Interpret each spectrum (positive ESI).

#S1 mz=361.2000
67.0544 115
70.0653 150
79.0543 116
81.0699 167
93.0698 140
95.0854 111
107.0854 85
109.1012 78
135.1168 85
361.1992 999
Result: Fragments with one fitting formula: 135.1168 C10H15+, 109.1012 C8H13+, 107.0854 C8H11+, 95.0854 C7H11+, 93.0698 C7H9+, 81.0699 C6H9+, 79.0543 C6H7+, 70.0653 C4H8N+, 67.0544 C5H7+. Possible markers: 70.0653 (proline immonium). Formula: undetermined. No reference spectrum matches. Retention 4.5 min.

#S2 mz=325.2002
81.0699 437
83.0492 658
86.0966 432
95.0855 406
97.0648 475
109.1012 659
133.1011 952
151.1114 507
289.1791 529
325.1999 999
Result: Precursor loses 2 H2O to 289.1791. Fragments with one fitting formula: 133.1011 C10H13+, 109.1012 C8H13+, 97.0648 C6H9O+, 95.0855 C7H11+, 86.0966 C5H12N+, 83.0492 C5H7O+, 81.0699 C6H9+. Possible markers: 86.0966 (leucine or isoleucine immonium). Formula: undetermined. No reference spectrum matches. Retention 4.5 min.

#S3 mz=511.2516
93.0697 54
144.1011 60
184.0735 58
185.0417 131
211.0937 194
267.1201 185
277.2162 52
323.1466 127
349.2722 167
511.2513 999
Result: Fragments with one fitting formula: 93.0697 C7H9+. Formula: undetermined. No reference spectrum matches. Retention 4.5 min.

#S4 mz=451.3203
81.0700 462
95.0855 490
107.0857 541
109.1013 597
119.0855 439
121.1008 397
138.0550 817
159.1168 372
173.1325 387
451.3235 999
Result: Fragments with one fitting formula: 173.1325 C13H17+, 159.1168 C12H15+, 138.0550 C7H8NO2+, 121.1008 C9H13+, 119.0855 C9H11+, 109.1013 C8H13+, 107.0857 C8H11+, 95.0855 C7H11+, 81.0700 C6H9+. Formula: undetermined. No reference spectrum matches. Retention 4.5 min.

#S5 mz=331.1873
67.0545 254 C5H7+
81.0700 188 C6H9+
95.0856 128 C7H11+
109.0282 155 C6H5O2+
109.1012 364 C8H13+
125.0960 125 C8H13O+
155.1066 196 C9H15O2+ loss of C9H13NaO2
173.1171 590 C9H17O3+ loss of C9H11NaO
315.0489 357
331.1874 999 precursor
Result: Ion formula probably C18H28NaO4+. Another ion of the same compound would help confirm this. Retention 4.5 min.

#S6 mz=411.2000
95.0854 196 C7H11+
105.0699 141 C8H9+
109.1012 141 C8H13+
149.1324 142 C11H17+
161.1325 173 C12H17+
177.0542 151 C10H9O3+
197.0781 147 C8H14NaO4+
335.2186 463
369.1951 140
411.1969 999 precursor
Result: Ion formula probably C19H32NaO8+. This scan alone may not settle the call. Retention 4.5 min.
Possible structures for C19H32O8 [M+Na]+ (probability): 5a,6a-Epoxy-7E-megastigmene-3a,9e-diol 3-glucoside, CC(O)C=CC12OC1(C)CC(OC1OC(CO)C(O)C(O)C1O)CC2(C)C, p=0.14; none of these, p=0.86

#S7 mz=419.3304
81.0701 351 C6H9+
95.0855 550 C7H11+
107.0855 346 C8H11+
109.1011 368 C8H13+
119.0856 366 C9H11+
121.1010 368 C9H13+
124.0394 901
133.1010 383 C10H13+
159.1167 391 C12H15+
419.3327 999 precursor
Result: Ion formula probably C30H43O+. This scan alone may not settle the call. Retention 4.4 min.

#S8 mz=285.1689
81.0336 808 C5H5O+
83.0856 460 C6H11+
85.0285 409 C4H5O2+
95.0491 370 C6H7O+ loss of C9H18O4
147.1166 440 C11H15+ loss of C4H10O5
157.1009 327 C12H13+ loss of C3H12O5
175.1115 329 C12H15O+ loss of C3H10O4
193.1222 999 C12H17O2+ loss of C3H8O3
211.1327 758 C12H19O3+ loss of C3H6O2
285.1684 445 precursor
Result: Likely formula C15H24O5 ([M+H]+, ion C15H25O5+). Likely class: Fatty Acyls. Retention 4.5 min.
Possible structures for C15H24O5 [M+H]+ (probability): O=C(CCCCCCCc1ccco1)OCC(O)CO (in silico), p=0.11; CCC=CCC1C(=O)CCC1CC(=O)OCC(O)CO, p=0.10; none of these, p=0.79

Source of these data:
Source given for the study: C57BL/6N
Acquired on: Q Exactive
Time: pre sleep deprivation
Latitude and longitude as deposited: 42.06 N, 87.67 W
Extract: methanol-water (1:1)
Material: control food
Method: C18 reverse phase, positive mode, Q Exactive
Study: ONR Primary - Stool
MassIVE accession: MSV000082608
